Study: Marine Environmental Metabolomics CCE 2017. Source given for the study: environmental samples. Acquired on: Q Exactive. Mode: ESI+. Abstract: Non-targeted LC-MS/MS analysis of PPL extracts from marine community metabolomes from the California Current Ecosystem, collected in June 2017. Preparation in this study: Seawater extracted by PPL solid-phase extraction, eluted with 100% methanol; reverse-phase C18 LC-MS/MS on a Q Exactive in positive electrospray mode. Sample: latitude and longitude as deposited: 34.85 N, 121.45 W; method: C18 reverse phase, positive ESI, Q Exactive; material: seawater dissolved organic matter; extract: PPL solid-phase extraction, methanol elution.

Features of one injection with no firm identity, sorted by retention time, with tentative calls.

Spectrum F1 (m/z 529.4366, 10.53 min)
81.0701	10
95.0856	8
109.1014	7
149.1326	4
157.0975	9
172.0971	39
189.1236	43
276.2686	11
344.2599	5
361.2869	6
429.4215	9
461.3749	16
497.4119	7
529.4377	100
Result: Low-mass fragments fit 172.0971 C8H14NO3+, 149.1326 C11H17+, 109.1014 C8H13+, 95.0856 C7H11+, 81.0701 C6H9+. Formula: undetermined. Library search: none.

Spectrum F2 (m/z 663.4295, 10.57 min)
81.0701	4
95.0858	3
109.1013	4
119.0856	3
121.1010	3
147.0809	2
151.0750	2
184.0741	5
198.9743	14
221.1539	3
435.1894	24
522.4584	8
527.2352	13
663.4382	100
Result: Low-mass fragments fit 121.1010 C9H13+, 119.0856 C9H11+, 109.1013 C8H13+, 95.0858 C7H11+, 81.0701 C6H9+. Formula: undetermined. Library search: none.

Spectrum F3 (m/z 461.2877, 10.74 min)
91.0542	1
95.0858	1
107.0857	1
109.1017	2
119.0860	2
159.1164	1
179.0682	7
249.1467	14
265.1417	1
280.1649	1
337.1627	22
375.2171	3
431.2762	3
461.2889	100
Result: Low-mass fragments fit 119.0860 C9H11+, 109.1017 C8H13+, 107.0857 C8H11+, 95.0858 C7H11+. Formula: undetermined. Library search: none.

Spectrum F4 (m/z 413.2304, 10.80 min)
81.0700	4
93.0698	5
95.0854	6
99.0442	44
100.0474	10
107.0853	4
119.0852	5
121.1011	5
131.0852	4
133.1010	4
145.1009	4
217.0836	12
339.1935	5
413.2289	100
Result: Low-mass fragments fit 131.0852 C10H11+, 121.1011 C9H13+, 119.0852 C9H11+, 107.0853 C8H11+, 99.0442 C5H7O2+, 95.0854 C7H11+, 93.0698 C7H9+, 81.0700 C6H9+. Formula: undetermined. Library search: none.

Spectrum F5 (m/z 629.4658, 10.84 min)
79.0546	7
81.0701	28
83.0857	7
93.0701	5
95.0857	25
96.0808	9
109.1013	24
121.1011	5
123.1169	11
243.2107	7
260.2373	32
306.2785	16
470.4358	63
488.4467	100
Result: Low-mass fragments fit 123.1169 C9H15+, 121.1011 C9H13+, 109.1013 C8H13+, 96.0808 C6H10N+, 95.0857 C7H11+, 83.0857 C6H11+, 81.0701 C6H9+, 79.0546 C6H7+. Formula: undetermined. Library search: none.

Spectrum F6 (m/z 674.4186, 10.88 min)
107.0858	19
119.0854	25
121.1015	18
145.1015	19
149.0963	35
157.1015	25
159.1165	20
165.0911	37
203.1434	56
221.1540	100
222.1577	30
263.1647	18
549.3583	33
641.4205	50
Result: Low-mass fragments fit 159.1165 C12H15+, 149.0963 C10H13O+, 121.1015 C9H13+, 119.0854 C9H11+, 107.0858 C8H11+. Formula: undetermined. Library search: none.

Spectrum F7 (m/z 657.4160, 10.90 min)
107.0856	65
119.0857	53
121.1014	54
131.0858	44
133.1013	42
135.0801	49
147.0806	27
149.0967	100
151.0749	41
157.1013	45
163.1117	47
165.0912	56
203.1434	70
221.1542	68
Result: Low-mass fragments fit 163.1117 C11H15O+, 149.0967 C10H13O+, 131.0858 C10H11+, 121.1014 C9H13+, 119.0857 C9H11+, 107.0856 C8H11+. Formula: undetermined. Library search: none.

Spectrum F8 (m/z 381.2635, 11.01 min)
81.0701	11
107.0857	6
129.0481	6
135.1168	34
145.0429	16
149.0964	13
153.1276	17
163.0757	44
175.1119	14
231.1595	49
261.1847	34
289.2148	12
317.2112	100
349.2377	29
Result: Low-mass fragments fit 153.1276 C10H17O+, 149.0964 C10H13O+, 135.1168 C10H15+, 107.0857 C8H11+, 81.0701 C6H9+. Formula: undetermined. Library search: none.

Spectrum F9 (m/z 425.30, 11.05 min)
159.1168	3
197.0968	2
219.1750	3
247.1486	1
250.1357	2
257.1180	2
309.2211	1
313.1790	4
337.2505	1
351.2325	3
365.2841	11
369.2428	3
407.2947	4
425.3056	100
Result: Low-mass fragments fit 159.1168 C12H15+. Formula: undetermined. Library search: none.

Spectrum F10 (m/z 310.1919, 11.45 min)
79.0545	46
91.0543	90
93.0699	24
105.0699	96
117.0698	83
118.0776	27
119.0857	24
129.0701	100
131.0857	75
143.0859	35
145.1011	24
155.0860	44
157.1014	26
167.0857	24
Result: Low-mass fragments fit 155.0860 C12H11+, 143.0859 C11H11+, 131.0857 C10H11+, 129.0701 C10H9+, 117.0698 C9H9+, 105.0699 C8H9+, 91.0543 C7H7+, 79.0545 C6H7+. Possible markers: 91.0543 (benzyl or tropylium). Formula: undetermined. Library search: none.

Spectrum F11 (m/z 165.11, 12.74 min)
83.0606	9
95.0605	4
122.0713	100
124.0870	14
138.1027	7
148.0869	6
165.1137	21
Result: Low-mass fragments fit 83.0606 C4H7N2+. Formula: undetermined. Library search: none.
